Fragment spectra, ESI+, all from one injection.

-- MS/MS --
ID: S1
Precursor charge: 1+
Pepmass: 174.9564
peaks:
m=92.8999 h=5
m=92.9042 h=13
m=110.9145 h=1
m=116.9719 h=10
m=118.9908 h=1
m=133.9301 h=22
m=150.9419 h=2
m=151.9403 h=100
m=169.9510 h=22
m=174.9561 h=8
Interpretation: Likely inorganic or metal-containing ion. RT = 359 s

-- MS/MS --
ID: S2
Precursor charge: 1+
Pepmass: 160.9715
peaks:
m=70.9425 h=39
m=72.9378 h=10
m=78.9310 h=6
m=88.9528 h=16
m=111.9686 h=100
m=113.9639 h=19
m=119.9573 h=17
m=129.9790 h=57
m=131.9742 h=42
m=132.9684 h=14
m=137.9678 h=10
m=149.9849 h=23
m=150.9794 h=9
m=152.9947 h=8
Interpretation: Likely inorganic or metal-containing ion. RT = 372 s

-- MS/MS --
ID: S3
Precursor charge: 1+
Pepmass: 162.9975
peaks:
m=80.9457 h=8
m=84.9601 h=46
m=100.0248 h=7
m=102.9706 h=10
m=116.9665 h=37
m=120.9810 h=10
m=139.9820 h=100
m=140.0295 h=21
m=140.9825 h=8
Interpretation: Likely inorganic or metal-containing ion. RT = 445 s

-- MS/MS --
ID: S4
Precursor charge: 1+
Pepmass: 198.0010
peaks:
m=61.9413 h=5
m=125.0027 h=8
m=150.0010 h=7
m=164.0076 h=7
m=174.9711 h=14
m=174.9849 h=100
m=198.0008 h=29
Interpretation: Likely inorganic or metal-containing ion. RT = 579 s

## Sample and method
Species named by the depositors: Rattus norvegicus
MS platform: Q Exactive
Method: wash method
Title: ONR Primary - Stool and Plasma
Repository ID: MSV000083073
